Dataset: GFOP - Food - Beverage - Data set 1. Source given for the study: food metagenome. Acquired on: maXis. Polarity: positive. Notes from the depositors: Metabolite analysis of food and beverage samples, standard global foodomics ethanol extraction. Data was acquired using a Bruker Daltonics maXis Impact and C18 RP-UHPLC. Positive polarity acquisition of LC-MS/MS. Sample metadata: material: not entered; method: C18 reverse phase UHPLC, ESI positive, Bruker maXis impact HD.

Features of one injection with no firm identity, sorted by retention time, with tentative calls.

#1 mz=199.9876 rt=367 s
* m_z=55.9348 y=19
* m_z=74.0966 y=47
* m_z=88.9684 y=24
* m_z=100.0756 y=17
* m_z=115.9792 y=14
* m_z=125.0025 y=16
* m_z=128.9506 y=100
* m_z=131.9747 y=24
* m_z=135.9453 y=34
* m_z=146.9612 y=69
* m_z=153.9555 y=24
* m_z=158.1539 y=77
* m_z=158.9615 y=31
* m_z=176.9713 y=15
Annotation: Reads as inorganic or metal-containing ion.

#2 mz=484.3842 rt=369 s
* m_z=57.0703 y=8 ion=C4H9+
* m_z=71.0857 y=18 ion=C5H11+
* m_z=85.1011 y=28 ion=C6H13+
* m_z=89.0597 y=100 ion=C4H9O2+
* m_z=129.1469 y=5
* m_z=133.0860 y=60 ion=C6H13O3+
* m_z=159.0428 y=5
* m_z=177.1123 y=10 ion=C8H17O4+
* m_z=220.9359 y=6
* m_z=221.9074 y=5
* m_z=264.7556 y=5
* m_z=327.2023 y=8 ion=C14H31O8+ (loss of C10H23N)
* m_z=328.7699 y=5
* m_z=379.9572 y=5
Annotation: Tentatively CCCCCCCCCCOCCOCCOCCOCCOCCOCCOCCO or a related isomer (C24H50O8, [M+NH4]+). Likely class: Organooxygen compounds.
Ranked candidates for C24H50O8 [M+NH4]+: CCCCCCCCCCOCCOCCOCCOCCOCCOCCOCCO: 63%; none of these: 37%

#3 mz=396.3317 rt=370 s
* m_z=57.0704 y=7 ion=C4H9+
* m_z=71.0860 y=24 ion=C5H11+
* m_z=85.1013 y=23 ion=C6H13+
* m_z=89.0598 y=100 ion=C4H9O2+
* m_z=90.9770 y=6
* m_z=116.0865 y=4
* m_z=133.0861 y=55 ion=C6H13O3+
* m_z=230.8817 y=4
* m_z=239.1485 y=32 ion=C10H23O6+ (loss of C10H23N)
* m_z=250.1739 y=4
* m_z=379.3098 y=33
Annotation: Tentatively 2-[2-[2-[2-(2-decoxyethoxy)ethoxy]ethoxy]ethoxy]ethanol, CCCCCCCCCCOCCOCCOCCOCCOCCO or a related isomer (C20H42O6, [M+NH4]+). Likely class: Organooxygen compounds.
Ranked candidates for C20H42O6 [M+NH4]+: 2-[2-[2-[2-(2-decoxyethoxy)ethoxy]ethoxy]ethoxy]ethanol, CCCCCCCCCCOCCOCCOCCOCCOCCO: 51%; CCCCC(C)CCCCOCCOCCOCCOCCOCCO: 6%; CCCCCCC(C)CCOCCOCCOCCOCCOCCO: 5%; CC(C)CCCCCCCOCCOCCOCCOCCOCCO: 4%; CCCCCC(C)CCCOCCOCCOCCOCCOCCO: 4%; none of these: 30%

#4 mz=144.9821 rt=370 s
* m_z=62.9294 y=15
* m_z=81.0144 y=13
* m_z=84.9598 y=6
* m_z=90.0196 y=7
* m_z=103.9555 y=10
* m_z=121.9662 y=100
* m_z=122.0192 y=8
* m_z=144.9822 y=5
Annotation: Reads as inorganic or metal-containing ion.

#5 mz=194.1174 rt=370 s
* m_z=58.0656 y=16 ion=C3H8N+ (loss of C8H8O2)
* m_z=107.0490 y=3 ion=C7H7O+ (loss of C4H9NO)
* m_z=111.9684 y=1
* m_z=116.9680 y=1
* m_z=135.0441 y=51 ion=C8H7O2+ (loss of C3H9N)
* m_z=136.0474 y=2
* m_z=138.0666 y=1
* m_z=194.1176 y=100 ion=C11H16NO2+ precursor
Annotation: [M]+ of C11H16NO2; best candidate, uncertain: (4-carboxyphenyl)methyl-trimethylazanium, C[N+](C)(C)Cc1ccc(C(=O)O)cc1.
Ranked candidates for C11H16NO2 [M]+: (4-carboxyphenyl)methyl-trimethylazanium, C[N+](C)(C)Cc1ccc(C(=O)O)cc1: 58%; (3-carboxyphenyl)methyl-trimethylazanium, C[N+](C)(C)Cc1cccc(C(=O)O)c1: 6%; none of these: 36%

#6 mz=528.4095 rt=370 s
* m_z=57.0704 y=16 ion=C4H9+
* m_z=71.0858 y=21 ion=C5H11+
* m_z=83.0498 y=4 ion=C5H7O+
* m_z=85.1011 y=25 ion=C6H13+
* m_z=87.0441 y=5 ion=C4H7O2+
* m_z=89.0598 y=100 ion=C4H9O2+
* m_z=90.9769 y=4
* m_z=133.0858 y=60 ion=C6H13O3+
* m_z=141.1300 y=4
* m_z=177.1119 y=16 ion=C8H17O4+
* m_z=324.8930 y=4
* m_z=397.3810 y=4
* m_z=485.4426 y=4
* m_z=524.9124 y=4
Annotation: Tentatively CCCCCCCCCCOCCOCCOCCOCCOCCOCCOCCOCCO or a related isomer (C26H54O9, [M+NH4]+). Likely class: Organooxygen compounds.
Ranked candidates for C26H54O9 [M+NH4]+: CCCCCCCCCCOCCOCCOCCOCCOCCOCCOCCOCCO: 68%; none of these: 32%

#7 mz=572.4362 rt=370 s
* m_z=57.0704 y=9 ion=C4H9+
* m_z=64.0373 y=3
* m_z=71.0858 y=21 ion=C5H11+
* m_z=85.1012 y=20 ion=C6H13+
* m_z=89.0597 y=100 ion=C4H9O2+
* m_z=133.0856 y=43 ion=C6H13O3+
* m_z=177.1118 y=18 ion=C8H17O4+
* m_z=221.2322 y=4
* m_z=225.1831 y=3
* m_z=385.0579 y=4
Annotation: Tentatively CCCCCCCCCCOCCOCCOCCOCCOCCOCCOCCOCCOCCO or a related isomer (C28H58O10, [M+NH4]+). Likely class: Organooxygen compounds.
Ranked candidates for C28H58O10 [M+NH4]+: CCCCCCCCCCOCCOCCOCCOCCOCCOCCOCCOCCOCCO: 52%; CC(C)CCCCCCCOCCOCCOCCOCCOCCOCCOCCOCCOCCO: 4%; none of these: 44%

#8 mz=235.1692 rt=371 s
* m_z=57.0703 y=16 ion=C4H9+ (loss of C11H14O2)
* m_z=118.0865 y=2
* m_z=152.9472 y=8
* m_z=170.9574 y=9
* m_z=179.1067 y=25 ion=C11H15O2+ (loss of C4H8)
* m_z=180.1098 y=2
* m_z=235.1694 y=100 ion=C15H23O2+ precursor
Annotation: Tentatively 3,5-Ditert-butyl-4-hydroxybenzaldehyde, CC(C)(C)c1cc(C=O)cc(C(C)(C)C)c1O or a related isomer (C15H22O2, [M+H]+).
Ranked candidates for C15H22O2 [M+H]+: 3,5-Ditert-butyl-4-hydroxybenzaldehyde, CC(C)(C)c1cc(C=O)cc(C(C)(C)C)c1O: 34%; 3,5-Di-tert-butylsalicylaldehyde, CC(C)(C)c1cc(C=O)c(O)c(C(C)(C)C)c1: 19%; 3,5-Di-tert-butylbenzoic acid, CC(C)(C)c1cc(C(=O)O)cc(C(C)(C)C)c1: 3%; none of these: 44%

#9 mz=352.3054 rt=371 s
* m_z=57.0703 y=17 ion=C4H9+
* m_z=71.0857 y=16 ion=C5H11+
* m_z=80.9480 y=23
* m_z=85.1012 y=22 ion=C6H13+
* m_z=89.0598 y=100
* m_z=90.9767 y=17
* m_z=95.0495 y=4 ion=C6H7O+
* m_z=107.0701 y=7 ion=C4H11O3+
* m_z=133.0858 y=36
* m_z=177.1113 y=6
* m_z=195.1230 y=54 ion=C8H19O5+ (loss of C10H23N)
* m_z=311.1881 y=4
* m_z=335.2805 y=30 ion=C18H39O5+ (loss of NH3)
Annotation: Tentatively 2-[2-[2-(2-decoxyethoxy)ethoxy]ethoxy]ethanol, CCCCCCCCCCOCCOCCOCCOCCO or a related isomer (C18H38O5, [M+NH4]+). Likely class: Organooxygen compounds.
Ranked candidates for C18H38O5 [M+NH4]+: 2-[2-[2-(2-decoxyethoxy)ethoxy]ethoxy]ethanol, CCCCCCCCCCOCCOCCOCCOCCO: 62%; 2-[2-[2-[2-(8-methylnonoxy)ethoxy]ethoxy]ethoxy]ethanol, CC(C)CCCCCCCOCCOCCOCCOCCO: 7%; none of these: 31%

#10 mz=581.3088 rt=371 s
* m_z=69.0702 y=16 ion=C5H9+
* m_z=81.0700 y=9 ion=C6H9+
* m_z=83.0857 y=6 ion=C6H11+
* m_z=89.0596 y=8 ion=C4H9O2+
* m_z=95.0856 y=20 ion=C7H11+
* m_z=97.1011 y=7 ion=C7H13+
* m_z=98.9843 y=35 ion=H4O4P+
* m_z=104.1071 y=9
* m_z=121.1011 y=10 ion=C9H13+
* m_z=135.1167 y=8 ion=C10H15+
* m_z=155.0105 y=100 ion=C3H8O5P+
* m_z=247.2411 y=7 ion=C18H31+
* m_z=265.2530 y=7 ion=C18H33O+
* m_z=339.2899 y=83 ion=C21H39O3+
Annotation: Tentatively the lipid LPI 18:1 (C27H51O12P, [M+H-H2O]+).

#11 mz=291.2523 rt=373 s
* m_z=57.0703 y=21 ion=C4H9+
* m_z=71.0859 y=29 ion=C5H11+
* m_z=73.0653 y=2
* m_z=80.9482 y=3
* m_z=85.1012 y=30 ion=C6H13+
* m_z=87.0442 y=2
* m_z=89.0598 y=100
* m_z=90.9768 y=3
* m_z=91.9986 y=3
* m_z=107.0704 y=3
* m_z=113.0599 y=3
* m_z=133.0860 y=15
* m_z=151.0970 y=26 ion=C6H15O4+ (loss of C10H20)
* m_z=264.3122 y=3
Annotation: Likely 2-[2-(2-decoxyethoxy)ethoxy]ethanol, CCCCCCCCCCOCCOCCOCCO or a close isomer (C16H34O4, [M+H]+). Likely class: Organooxygen compounds.
Ranked candidates for C16H34O4 [M+H]+: 2-[2-(2-decoxyethoxy)ethoxy]ethanol, CCCCCCCCCCOCCOCCOCCO: 73%; none of these: 27%

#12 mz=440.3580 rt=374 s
* m_z=57.0704 y=17 ion=C4H9+
* m_z=71.0858 y=17 ion=C5H11+
* m_z=73.0649 y=4
* m_z=85.1014 y=18 ion=C6H13+
* m_z=87.0441 y=3
* m_z=89.0597 y=100 ion=C4H9O2+
* m_z=90.9766 y=5
* m_z=133.0861 y=51 ion=C6H13O3+
* m_z=177.1123 y=16 ion=C8H17O4+
* m_z=283.1750 y=21 ion=C12H27O7+ (loss of C10H23N)
* m_z=423.3324 y=9 ion=C22H47O7+ (loss of NH3)
Annotation: Tentatively CCCCCCCCCCOCCOCCOCCOCCOCCOCCO or a related isomer (C22H46O7, [M+NH4]+). Likely class: Organooxygen compounds.
Ranked candidates for C22H46O7 [M+NH4]+: CCCCCCCCCCOCCOCCOCCOCCOCCOCCO: 64%; CC(C)CCCCCCCOCCOCCOCCOCCOCCOCCO: 6%; none of these: 30%

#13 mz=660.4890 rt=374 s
* m_z=57.0705 y=16 ion=C4H9+
* m_z=71.0859 y=21 ion=C5H11+
* m_z=73.0651 y=9 ion=C4H9O+
* m_z=85.1013 y=19 ion=C6H13+
* m_z=87.0441 y=11 ion=C4H7O2+
* m_z=89.0598 y=100 ion=C4H9O2+
* m_z=117.0907 y=4 ion=C6H13O2+
* m_z=133.0861 y=57 ion=C6H13O3+
* m_z=141.1640 y=2
* m_z=177.1123 y=13 ion=C8H17O4+
* m_z=273.2405 y=3
* m_z=330.8691 y=2
* m_z=447.3495 y=4
* m_z=468.0288 y=3
Annotation: Tentatively CCCCCCCCCCOCCOCCOCCOCCOCCOCCOCCOCCOCCOCCOCCO or a related isomer (C32H66O12, [M+NH4]+). Likely class: Organooxygen compounds.
Ranked candidates for C32H66O12 [M+NH4]+: CCCCCCCCCCOCCOCCOCCOCCOCCOCCOCCOCCOCCOCCOCCO: 61%; none of these: 39%

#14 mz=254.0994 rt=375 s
* m_z=82.9449 y=3
* m_z=86.0600 y=2
* m_z=87.0441 y=58 ion=C4H7O2+ (loss of C6H10NNaO3)
* m_z=95.0856 y=3
* m_z=101.0598 y=4
* m_z=115.8396 y=2
* m_z=172.0969 y=100 ion=C8H14NO3+ (loss of C2H3NaO2)
* m_z=173.1003 y=2
* m_z=186.1127 y=11 ion=C9H16NO3+ (loss of CHNaO2)
* m_z=194.0779 y=3
* m_z=254.0990 y=18 ion=C10H17NNaO5+ precursor
Annotation: [M+Na]+ of C10H17NO5; best candidate, uncertain: 2-[acetyl(2-acetyloxyethyl)amino]ethyl acetate, CC(=O)OCCN(CCOC(C)=O)C(C)=O.
Ranked candidates for C10H17NO5 [M+Na]+: 2-[acetyl(2-acetyloxyethyl)amino]ethyl acetate, CC(=O)OCCN(CCOC(C)=O)C(C)=O: 65%; none of these: 35%

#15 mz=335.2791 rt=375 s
* m_z=57.0704 y=22 ion=C4H9+
* m_z=71.0859 y=19 ion=C5H11+
* m_z=80.9479 y=5
* m_z=81.8911 y=3
* m_z=85.1013 y=27 ion=C6H13+
* m_z=89.0598 y=100
* m_z=90.9766 y=9
* m_z=91.8996 y=2
* m_z=107.0701 y=4 ion=C4H11O3+
* m_z=133.0860 y=23
* m_z=177.1124 y=5
* m_z=195.1226 y=13 ion=C8H19O5+ (loss of C10H20)
* m_z=291.1406 y=3
* m_z=322.0789 y=3
Annotation: Tentatively 2-[2-[2-(2-decoxyethoxy)ethoxy]ethoxy]ethanol, CCCCCCCCCCOCCOCCOCCOCCO or a related isomer (C18H38O5, [M+H]+). Likely class: Organooxygen compounds.
Ranked candidates for C18H38O5 [M+H]+: 2-[2-[2-(2-decoxyethoxy)ethoxy]ethoxy]ethanol, CCCCCCCCCCOCCOCCOCCOCCO: 69%; none of these: 31%

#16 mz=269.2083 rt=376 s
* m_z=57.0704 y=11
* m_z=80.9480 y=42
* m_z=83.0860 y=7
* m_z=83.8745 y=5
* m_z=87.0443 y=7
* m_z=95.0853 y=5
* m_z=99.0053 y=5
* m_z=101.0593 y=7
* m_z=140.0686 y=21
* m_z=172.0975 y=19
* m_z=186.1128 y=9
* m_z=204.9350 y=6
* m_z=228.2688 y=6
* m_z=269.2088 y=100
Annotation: By mass alone: 57.0704 C4H9+. No confident formula. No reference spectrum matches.

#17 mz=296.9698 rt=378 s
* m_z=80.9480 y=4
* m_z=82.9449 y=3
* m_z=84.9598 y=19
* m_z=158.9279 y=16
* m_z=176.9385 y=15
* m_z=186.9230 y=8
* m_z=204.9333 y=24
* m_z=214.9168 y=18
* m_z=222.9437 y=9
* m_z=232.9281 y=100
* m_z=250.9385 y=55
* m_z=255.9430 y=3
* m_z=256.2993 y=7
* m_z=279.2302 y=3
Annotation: Reads as inorganic or metal-containing ion.

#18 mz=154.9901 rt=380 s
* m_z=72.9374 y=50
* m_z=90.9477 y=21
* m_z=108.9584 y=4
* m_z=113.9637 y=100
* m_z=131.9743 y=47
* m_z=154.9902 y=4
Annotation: Reads as inorganic or metal-containing ion.

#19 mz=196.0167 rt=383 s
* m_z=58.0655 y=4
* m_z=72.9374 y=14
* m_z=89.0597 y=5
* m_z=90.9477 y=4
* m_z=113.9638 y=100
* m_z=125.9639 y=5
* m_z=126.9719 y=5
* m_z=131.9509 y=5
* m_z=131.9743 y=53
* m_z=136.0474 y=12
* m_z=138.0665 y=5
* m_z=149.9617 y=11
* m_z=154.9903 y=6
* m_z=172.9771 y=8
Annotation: Reads as inorganic or metal-containing ion.

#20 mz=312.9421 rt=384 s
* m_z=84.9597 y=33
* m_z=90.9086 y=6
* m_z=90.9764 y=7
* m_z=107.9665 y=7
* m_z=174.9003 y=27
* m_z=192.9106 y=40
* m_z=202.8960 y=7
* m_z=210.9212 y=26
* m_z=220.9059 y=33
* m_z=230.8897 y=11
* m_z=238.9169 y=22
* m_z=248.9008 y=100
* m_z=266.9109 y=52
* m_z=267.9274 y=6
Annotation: Reads as inorganic or metal-containing ion.

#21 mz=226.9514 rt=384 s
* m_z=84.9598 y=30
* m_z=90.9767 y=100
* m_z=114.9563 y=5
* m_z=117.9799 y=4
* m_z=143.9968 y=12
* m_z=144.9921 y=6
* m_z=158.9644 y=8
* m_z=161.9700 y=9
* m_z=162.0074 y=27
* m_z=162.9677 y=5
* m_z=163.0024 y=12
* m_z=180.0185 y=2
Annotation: Reads as salt cluster ion (C3HO4F3Na3+).

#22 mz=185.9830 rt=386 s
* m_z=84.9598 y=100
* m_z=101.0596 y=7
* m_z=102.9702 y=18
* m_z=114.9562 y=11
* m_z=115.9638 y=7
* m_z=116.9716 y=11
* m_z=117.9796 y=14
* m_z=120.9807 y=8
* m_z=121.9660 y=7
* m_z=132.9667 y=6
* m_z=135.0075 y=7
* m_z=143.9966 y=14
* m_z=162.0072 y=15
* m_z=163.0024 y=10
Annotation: Reads as inorganic or metal-containing ion.

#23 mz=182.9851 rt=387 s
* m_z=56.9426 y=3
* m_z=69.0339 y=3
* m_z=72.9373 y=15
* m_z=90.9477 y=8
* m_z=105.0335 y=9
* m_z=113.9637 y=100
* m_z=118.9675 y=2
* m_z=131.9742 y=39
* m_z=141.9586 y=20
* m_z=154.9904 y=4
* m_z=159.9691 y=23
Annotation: Reads as inorganic or metal-containing ion.

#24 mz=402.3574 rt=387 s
* m_z=57.0703 y=2
* m_z=283.2628 y=100 ion=C18H35O2+ (loss of C5H13NO2)
* m_z=284.2664 y=11
* m_z=402.3571 y=20 ion=C23H48NO4+ precursor
Annotation: Best ion formula, uncertain: C23H48NO4+.

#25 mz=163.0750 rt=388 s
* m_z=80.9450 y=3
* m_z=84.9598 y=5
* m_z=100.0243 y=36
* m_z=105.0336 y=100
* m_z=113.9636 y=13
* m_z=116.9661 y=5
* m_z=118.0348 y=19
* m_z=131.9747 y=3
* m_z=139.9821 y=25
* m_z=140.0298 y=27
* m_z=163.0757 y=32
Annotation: Ion formula C10H11O2+; adduct and structure open.

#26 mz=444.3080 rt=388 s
* m_z=55.0547 y=11 ion=C4H7+
* m_z=57.0704 y=40 ion=C4H9+
* m_z=83.0857 y=19 ion=C6H11+
* m_z=85.0285 y=4
* m_z=89.0597 y=3
* m_z=90.9768 y=3
* m_z=98.9844 y=5 ion=H4O4P+
* m_z=101.0961 y=27 ion=C6H13O+
* m_z=143.0103 y=13 ion=C2H8O5P+
* m_z=199.0729 y=100 ion=C6H16O5P+
* m_z=299.1614 y=69 ion=C12H28O6P+ (loss of C8H19NO)
* m_z=300.1648 y=5
* m_z=399.2506 y=37 ion=C18H40O7P+ (loss of C2H7N)
* m_z=400.2571 y=3
Annotation: Ion C20H47NO7P+, likely [M+NH4]+ of C20H43O7P; structure open. Likely class: Organic phosphoric acids and derivatives.

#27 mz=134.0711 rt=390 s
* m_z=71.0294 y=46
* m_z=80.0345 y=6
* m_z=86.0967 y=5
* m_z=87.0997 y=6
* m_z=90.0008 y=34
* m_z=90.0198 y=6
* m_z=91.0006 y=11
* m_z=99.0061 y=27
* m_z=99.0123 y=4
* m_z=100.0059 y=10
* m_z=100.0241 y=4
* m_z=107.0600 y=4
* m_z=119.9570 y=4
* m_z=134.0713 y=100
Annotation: Best ion formula, uncertain: C7H8N3+. The call may need more than this one scan.

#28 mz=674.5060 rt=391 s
* m_z=57.0704 y=27 ion=C4H9+
* m_z=59.0497 y=9 ion=C3H7O+
* m_z=71.0859 y=20 ion=C5H11+
* m_z=85.1013 y=21 ion=C6H13+
* m_z=87.0441 y=6 ion=C4H7O2+
* m_z=89.0598 y=100 ion=C4H9O2+
* m_z=117.0910 y=14 ion=C6H13O2+
* m_z=133.0859 y=49 ion=C6H13O3+
* m_z=175.0966 y=5 ion=C8H15O4+
* m_z=177.1132 y=8
* m_z=447.4893 y=5
* m_z=486.1181 y=4
* m_z=496.9937 y=5
* m_z=509.0021 y=4
Annotation: Tentatively CCCCCCCCCCCOCCOCCOCCOCCOCCOCCOCCOCCOCCOCCOCCO or a related isomer (C33H68O12, [M+NH4]+). Likely class: Organooxygen compounds.
Ranked candidates for C33H68O12 [M+NH4]+: CCCCCCCCCCCOCCOCCOCCOCCOCCOCCOCCOCCOCCOCCOCCO: 65%; none of these: 35%

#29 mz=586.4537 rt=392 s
* m_z=57.0704 y=19 ion=C4H9+
* m_z=71.0858 y=20 ion=C5H11+
* m_z=73.0650 y=8 ion=C4H9O+
* m_z=85.1012 y=17 ion=C6H13+
* m_z=87.0443 y=4
* m_z=89.0598 y=100 ion=C4H9O2+
* m_z=133.0860 y=34 ion=C6H13O3+
* m_z=177.1128 y=13 ion=C8H17O4+
* m_z=189.1296 y=4
* m_z=243.2320 y=4
* m_z=327.8701 y=4
* m_z=376.2353 y=4
* m_z=382.8603 y=4
Annotation: Tentatively CCCCCCCCCCCOCCOCCOCCOCCOCCOCCOCCOCCOCCO or a related isomer (C29H60O10, [M+NH4]+). Likely class: Organooxygen compounds.
Ranked candidates for C29H60O10 [M+NH4]+: CCCCCCCCCCCOCCOCCOCCOCCOCCOCCOCCOCCOCCO: 53%; none of these: 47%
